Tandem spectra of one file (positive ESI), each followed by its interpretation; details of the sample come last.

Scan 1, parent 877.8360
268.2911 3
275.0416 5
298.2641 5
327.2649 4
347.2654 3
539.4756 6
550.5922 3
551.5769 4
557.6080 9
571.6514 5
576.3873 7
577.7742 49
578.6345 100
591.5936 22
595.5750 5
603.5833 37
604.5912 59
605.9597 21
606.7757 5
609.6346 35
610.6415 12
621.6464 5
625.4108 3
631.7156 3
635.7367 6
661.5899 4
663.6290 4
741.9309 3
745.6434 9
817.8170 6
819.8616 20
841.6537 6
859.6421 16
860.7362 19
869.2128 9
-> Ion formula probably C55H109N2O5+. A better scan would help confirm this. RT 29.0 min.

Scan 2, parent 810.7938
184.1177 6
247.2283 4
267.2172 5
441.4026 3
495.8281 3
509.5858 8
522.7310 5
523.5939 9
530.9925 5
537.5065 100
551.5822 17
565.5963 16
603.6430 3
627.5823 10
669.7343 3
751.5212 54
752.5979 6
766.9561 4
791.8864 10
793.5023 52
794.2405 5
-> Ion formula probably C51H104NO5+. RT 29.0 min.

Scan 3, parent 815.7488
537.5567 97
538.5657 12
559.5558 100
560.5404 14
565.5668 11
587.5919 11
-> Ion formula probably C51H100NaO5+. This ion alone may not settle the call. RT 29.0 min.

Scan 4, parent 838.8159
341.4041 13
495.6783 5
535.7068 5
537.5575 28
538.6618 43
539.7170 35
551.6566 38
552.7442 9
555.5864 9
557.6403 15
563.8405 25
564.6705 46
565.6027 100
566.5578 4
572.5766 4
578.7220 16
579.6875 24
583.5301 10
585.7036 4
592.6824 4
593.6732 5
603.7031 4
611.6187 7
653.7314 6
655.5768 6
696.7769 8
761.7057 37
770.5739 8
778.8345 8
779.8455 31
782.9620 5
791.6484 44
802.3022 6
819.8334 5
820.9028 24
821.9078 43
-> Ion formula probably C53H106NO5+. The selected precursor is its M+2 isotope peak. RT 29.0 min.

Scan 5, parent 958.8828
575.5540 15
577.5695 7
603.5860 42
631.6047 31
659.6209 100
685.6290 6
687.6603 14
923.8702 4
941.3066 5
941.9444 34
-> Ion formula probably C61H116NO6+. RT 29.1 min.
Assigned peaks: 631.6047 C42H79O3+; 659.6209 C40H83O6+

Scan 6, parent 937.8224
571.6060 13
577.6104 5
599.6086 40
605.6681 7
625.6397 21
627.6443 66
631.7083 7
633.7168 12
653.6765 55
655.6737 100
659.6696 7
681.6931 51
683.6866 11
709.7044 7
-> Likely formula C59H110O6 ([M+Na]+, ion C59H110NaO6+). A better scan would help confirm this. (p = 0.87). RT 29.1 min.
Assigned peaks: 655.6737 C44H88NaO+; 659.6696 C43H88NaO2+

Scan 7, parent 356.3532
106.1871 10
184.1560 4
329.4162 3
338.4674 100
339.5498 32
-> Composition C22H46NO2+; not identified further. A better scan would help confirm this. Some main peaks are unassigned, so the spectrum may be mixed. RT 29.1 min.

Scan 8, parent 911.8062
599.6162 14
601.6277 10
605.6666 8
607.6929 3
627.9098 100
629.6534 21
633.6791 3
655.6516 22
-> Composition C57H108NaO6+; not identified further. A better scan would help confirm this. RT 29.1 min.

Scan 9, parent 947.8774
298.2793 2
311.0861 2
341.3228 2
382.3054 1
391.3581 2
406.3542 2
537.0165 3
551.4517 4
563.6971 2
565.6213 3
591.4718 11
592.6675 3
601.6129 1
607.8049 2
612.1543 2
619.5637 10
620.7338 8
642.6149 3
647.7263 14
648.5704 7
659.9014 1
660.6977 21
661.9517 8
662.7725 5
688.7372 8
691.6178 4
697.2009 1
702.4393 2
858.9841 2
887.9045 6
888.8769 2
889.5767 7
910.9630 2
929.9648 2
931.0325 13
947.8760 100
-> Ion formula probably C59H115N2O6+. This ion alone may not settle the call. RT 29.1 min.

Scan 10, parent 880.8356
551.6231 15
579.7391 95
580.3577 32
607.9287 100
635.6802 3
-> Ion formula probably C55H110NO6+. Some main peaks are unassigned, so the spectrum may be mixed. RT 29.1 min.

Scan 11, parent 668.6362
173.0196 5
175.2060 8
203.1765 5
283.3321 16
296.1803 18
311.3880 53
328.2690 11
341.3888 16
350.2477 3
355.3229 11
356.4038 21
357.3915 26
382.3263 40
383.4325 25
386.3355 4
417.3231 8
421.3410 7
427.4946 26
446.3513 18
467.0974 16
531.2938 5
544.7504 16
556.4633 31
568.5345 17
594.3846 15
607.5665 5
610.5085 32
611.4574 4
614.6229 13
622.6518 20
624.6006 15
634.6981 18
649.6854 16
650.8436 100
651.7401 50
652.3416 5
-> Ion formula probably C45H82NO2+. A better scan would help confirm this. RT 29.2 min.

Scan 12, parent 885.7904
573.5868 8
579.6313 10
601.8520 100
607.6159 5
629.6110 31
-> Composition C55H106NaO6+; not identified further. A better scan would help confirm this. Some main peaks are unassigned, so the spectrum may be mixed. RT 29.2 min.

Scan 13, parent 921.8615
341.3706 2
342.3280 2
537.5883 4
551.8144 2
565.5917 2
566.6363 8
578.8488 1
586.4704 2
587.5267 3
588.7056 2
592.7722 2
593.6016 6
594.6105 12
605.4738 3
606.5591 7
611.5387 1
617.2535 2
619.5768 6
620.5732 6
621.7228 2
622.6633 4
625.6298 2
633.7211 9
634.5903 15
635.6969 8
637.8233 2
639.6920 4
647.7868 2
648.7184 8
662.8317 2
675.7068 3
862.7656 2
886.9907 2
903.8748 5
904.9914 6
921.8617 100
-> Ion formula probably C57H113N2O6+. This ion alone may not settle the call. RT 29.2 min.

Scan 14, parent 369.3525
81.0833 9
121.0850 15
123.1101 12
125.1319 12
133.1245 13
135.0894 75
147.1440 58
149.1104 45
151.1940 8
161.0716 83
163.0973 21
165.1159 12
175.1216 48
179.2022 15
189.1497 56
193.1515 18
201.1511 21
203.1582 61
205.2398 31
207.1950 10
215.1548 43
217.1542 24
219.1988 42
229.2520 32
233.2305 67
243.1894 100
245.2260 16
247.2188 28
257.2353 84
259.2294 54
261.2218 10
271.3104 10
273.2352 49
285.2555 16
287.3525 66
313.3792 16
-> Composition C27H45+; not identified further. A better scan would help confirm this. Some main peaks are unassigned, so the spectrum may be mixed. RT 29.2 min.

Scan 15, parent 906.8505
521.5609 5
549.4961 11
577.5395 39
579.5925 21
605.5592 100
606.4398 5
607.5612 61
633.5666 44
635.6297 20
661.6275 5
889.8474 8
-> Composition C57H112NO6+; not identified further. RT 29.2 min.

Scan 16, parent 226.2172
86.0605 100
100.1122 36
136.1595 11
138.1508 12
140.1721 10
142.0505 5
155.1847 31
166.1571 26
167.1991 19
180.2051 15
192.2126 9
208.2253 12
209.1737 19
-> Ion formula probably C14H28NO+. Some main peaks are unassigned, so the spectrum may be mixed. RT 29.3 min.

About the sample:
Organism or sample type: Homo sapiens
MS platform: LTQ Orbitrap Velos
Preparation in this study: Bligh-Dyer chloroform/methanol/water extraction with internal standards; reverse-phase CSH C18 LC-MS/MS on Velos Orbitrap, positive mode, 34 min gradient.
This injection: strain: HEK293T; treatment: viral protein NSP10 plasmid; time: 48 h; material: cells
Project: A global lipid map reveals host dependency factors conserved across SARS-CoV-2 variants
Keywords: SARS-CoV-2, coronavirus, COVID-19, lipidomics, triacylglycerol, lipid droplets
